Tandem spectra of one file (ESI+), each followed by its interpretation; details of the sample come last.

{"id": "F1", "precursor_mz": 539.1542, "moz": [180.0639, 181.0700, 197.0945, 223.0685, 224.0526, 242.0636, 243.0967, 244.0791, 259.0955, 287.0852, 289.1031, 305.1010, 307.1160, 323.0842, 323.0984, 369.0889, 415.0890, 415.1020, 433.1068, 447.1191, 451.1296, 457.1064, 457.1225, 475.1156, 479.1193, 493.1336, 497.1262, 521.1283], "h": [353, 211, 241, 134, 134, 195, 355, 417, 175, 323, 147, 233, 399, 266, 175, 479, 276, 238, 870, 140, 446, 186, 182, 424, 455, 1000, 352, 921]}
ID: Formula: undetermined. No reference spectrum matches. It comes off at 5.4 min.

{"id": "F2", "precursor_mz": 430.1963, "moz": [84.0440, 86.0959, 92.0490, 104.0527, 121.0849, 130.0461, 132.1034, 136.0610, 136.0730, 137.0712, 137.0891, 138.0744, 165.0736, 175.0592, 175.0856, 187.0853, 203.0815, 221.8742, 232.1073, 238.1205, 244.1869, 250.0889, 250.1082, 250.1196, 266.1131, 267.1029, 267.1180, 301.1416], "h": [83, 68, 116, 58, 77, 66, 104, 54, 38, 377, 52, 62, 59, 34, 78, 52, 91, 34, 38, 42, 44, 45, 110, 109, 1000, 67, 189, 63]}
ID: Low-mass fragments fit 121.0849 C5H13O3+, 86.0959 C5H12N+. Formula: undetermined. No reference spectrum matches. It comes off at 2.2 min.

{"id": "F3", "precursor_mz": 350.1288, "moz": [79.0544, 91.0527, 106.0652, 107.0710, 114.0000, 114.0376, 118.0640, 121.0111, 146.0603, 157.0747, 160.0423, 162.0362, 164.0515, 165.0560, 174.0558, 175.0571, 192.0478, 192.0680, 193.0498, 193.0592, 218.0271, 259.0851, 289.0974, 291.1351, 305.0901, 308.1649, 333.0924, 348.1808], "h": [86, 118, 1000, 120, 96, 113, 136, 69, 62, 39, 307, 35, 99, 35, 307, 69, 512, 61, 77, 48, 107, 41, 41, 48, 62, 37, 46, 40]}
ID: Tentative formulas, best first: C14H24NO7S+ (score 0.33, explains 93%). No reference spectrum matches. It comes off at 6.9 min.

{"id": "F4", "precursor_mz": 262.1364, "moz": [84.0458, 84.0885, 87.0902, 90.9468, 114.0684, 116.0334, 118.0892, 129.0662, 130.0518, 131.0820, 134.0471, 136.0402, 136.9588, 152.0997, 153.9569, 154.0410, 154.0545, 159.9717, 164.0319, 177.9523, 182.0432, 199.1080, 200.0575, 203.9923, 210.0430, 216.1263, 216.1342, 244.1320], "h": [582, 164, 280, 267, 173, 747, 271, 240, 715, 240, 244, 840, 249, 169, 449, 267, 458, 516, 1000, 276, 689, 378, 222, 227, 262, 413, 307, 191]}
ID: Low-mass fragments fit 116.0334 C4H6NO3+, 87.0902 C4H11N2+. Formula: undetermined. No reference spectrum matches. It comes off at 1.3 min.

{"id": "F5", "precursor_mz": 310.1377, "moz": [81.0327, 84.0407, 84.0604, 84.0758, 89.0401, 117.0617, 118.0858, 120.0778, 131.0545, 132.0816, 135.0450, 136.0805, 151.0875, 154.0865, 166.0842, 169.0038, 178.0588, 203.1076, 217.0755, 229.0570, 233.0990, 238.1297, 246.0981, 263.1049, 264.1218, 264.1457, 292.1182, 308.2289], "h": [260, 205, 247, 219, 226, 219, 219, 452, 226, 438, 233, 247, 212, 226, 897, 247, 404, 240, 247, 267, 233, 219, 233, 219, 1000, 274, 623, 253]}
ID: Low-mass fragments fit 118.0858 C5H12NO2+. Formula: undetermined. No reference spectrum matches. It comes off at 5.2 min.

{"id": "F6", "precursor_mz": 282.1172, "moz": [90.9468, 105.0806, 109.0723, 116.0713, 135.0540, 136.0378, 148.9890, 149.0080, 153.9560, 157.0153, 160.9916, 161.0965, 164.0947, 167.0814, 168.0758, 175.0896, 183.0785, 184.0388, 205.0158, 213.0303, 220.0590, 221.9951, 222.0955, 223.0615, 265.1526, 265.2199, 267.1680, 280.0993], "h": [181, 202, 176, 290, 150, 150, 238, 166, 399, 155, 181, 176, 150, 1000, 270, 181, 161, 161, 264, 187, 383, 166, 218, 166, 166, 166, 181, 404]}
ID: Neutral losses: C2H4O2 to 222.0955. Low-mass fragments fit 116.0713 C5H10NO2+. Formula: undetermined. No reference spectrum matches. It comes off at 2.0 min.

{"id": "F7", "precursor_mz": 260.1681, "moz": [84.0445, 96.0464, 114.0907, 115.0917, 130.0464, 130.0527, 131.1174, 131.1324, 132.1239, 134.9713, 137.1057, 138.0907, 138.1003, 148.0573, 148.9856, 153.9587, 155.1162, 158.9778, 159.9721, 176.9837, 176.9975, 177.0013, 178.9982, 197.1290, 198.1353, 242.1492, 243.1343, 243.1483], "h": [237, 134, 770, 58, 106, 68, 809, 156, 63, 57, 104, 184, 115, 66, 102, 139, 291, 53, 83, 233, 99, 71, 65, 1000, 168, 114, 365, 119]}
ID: Low-mass fragments fit 96.0464 C5H6NO+. Formula: undetermined. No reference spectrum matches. It comes off at 3.0 min.

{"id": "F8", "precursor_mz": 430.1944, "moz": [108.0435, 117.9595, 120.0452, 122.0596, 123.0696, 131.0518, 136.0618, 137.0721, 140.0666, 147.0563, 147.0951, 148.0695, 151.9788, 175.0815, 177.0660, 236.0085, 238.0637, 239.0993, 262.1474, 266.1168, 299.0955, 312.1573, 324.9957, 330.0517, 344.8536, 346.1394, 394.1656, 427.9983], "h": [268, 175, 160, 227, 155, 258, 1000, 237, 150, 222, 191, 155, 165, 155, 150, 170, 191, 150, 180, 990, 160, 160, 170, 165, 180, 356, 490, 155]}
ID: Formula: undetermined. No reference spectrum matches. It comes off at 2.8 min.

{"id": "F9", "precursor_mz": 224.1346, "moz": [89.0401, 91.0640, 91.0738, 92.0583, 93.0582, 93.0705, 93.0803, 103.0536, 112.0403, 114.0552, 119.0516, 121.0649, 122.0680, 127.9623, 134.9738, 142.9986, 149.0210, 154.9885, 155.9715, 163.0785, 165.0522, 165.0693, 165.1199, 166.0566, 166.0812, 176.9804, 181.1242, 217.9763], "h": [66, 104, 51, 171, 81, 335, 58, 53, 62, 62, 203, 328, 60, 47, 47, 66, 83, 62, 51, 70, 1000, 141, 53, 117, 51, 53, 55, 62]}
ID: Low-mass fragments fit 91.0738 C4H11O2+. Formula: undetermined. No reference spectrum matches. It comes off at 4.1 min.

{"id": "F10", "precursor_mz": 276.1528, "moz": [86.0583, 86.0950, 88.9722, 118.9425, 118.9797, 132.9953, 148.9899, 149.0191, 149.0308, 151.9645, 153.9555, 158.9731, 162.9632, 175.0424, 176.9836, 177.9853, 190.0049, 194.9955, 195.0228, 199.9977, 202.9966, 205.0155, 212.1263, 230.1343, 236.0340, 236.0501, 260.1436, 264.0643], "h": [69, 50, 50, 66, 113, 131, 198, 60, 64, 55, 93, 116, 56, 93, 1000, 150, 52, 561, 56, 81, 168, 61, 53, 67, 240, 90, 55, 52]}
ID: Low-mass fragments fit 86.0950 C5H12N+, 86.0583 C4H8NO+. Formula: undetermined. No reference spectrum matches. It comes off at 3.7 min.

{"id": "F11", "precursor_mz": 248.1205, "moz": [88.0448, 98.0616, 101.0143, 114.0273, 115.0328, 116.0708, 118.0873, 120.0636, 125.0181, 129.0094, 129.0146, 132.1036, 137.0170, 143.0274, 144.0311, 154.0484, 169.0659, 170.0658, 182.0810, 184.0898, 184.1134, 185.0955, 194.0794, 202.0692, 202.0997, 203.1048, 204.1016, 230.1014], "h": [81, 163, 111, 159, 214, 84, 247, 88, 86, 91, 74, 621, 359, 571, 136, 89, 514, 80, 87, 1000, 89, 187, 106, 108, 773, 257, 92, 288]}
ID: Low-mass fragments fit 118.0873 C5H12NO2+. Formula: undetermined. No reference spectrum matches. It comes off at 0.8 min.

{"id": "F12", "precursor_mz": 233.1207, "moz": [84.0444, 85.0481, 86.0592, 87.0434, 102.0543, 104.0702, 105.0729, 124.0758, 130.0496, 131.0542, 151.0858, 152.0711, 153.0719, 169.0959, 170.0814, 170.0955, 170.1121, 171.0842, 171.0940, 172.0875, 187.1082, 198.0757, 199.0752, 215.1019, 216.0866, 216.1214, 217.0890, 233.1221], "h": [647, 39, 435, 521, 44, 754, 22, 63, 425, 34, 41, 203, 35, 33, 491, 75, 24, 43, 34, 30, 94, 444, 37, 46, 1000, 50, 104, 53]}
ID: Low-mass fragments fit 104.0702 C4H10NO2+, 87.0434 C4H7O2+. Formula: undetermined. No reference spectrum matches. It comes off at 1.5 min.

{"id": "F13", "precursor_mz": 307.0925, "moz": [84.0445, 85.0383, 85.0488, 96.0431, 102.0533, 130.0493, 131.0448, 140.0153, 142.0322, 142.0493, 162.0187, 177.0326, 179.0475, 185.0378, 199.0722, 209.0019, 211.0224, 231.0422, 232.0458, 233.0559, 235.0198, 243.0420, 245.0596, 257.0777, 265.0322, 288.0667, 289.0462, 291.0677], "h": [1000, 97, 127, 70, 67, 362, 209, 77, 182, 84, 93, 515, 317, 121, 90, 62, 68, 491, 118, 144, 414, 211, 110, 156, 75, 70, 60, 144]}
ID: Low-mass fragments fit 102.0533 C4H8NO2+, 85.0383 C3H5N2O+. Formula: undetermined. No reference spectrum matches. It comes off at 3.1 min.

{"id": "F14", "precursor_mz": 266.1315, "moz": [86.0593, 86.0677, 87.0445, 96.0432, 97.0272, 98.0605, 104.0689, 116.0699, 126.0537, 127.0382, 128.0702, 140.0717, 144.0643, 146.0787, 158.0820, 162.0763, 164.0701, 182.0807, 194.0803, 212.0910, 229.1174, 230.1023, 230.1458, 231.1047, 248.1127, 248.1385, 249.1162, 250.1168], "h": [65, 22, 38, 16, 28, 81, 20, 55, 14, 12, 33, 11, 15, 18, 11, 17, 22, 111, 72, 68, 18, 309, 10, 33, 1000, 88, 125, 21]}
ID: Low-mass fragments fit 116.0699 C5H10NO2+, 86.0593 C4H8NO+. Formula: undetermined. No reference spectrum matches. It comes off at 0.8 min.

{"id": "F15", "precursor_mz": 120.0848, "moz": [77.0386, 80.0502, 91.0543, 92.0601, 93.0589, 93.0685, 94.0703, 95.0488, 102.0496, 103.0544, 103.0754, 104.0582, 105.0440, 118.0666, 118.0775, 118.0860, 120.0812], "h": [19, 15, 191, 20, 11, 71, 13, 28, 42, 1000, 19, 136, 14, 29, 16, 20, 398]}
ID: Ion formula probably C5H14NS+. The call may need more than this one scan. It comes off at 4.9 min.

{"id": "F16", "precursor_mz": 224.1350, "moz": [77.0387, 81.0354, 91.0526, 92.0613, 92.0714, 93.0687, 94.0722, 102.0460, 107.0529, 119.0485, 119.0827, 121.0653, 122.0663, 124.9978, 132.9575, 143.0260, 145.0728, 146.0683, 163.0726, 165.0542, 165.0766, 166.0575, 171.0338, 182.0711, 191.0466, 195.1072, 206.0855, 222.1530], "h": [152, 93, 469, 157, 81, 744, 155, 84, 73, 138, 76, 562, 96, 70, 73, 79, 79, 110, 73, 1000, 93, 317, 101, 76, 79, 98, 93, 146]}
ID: Formula: undetermined. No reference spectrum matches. It comes off at 3.7 min.

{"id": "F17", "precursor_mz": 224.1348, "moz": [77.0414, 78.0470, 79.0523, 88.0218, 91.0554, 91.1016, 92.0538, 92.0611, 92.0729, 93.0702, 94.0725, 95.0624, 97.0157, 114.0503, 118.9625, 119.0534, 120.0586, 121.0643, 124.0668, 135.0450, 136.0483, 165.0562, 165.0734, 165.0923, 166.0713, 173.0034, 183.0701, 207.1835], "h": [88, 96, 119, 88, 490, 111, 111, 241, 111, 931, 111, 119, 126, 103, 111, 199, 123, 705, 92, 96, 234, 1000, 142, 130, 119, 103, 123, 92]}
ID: Tentative formulas, best first: C9H22NO3S+ (score 0.13, explains 58%). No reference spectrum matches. It comes off at 3.9 min.

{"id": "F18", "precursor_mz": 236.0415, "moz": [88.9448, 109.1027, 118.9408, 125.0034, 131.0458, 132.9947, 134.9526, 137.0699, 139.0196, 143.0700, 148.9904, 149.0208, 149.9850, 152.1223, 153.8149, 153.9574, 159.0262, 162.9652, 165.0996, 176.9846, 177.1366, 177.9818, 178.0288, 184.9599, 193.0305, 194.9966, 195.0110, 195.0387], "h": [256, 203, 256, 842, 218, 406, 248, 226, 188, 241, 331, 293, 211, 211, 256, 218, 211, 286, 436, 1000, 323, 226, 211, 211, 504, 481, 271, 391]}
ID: Formula: undetermined. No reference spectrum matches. It comes off at 2.2 min.

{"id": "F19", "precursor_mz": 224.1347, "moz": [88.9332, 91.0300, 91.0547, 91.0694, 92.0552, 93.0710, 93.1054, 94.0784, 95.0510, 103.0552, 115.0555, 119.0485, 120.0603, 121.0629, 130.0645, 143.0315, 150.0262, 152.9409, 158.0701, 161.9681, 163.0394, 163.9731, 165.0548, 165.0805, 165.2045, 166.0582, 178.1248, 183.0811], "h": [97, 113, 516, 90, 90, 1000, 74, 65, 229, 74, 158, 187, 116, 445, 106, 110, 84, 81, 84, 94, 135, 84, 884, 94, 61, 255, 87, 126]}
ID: Formula: undetermined. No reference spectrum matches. It comes off at 3.8 min.
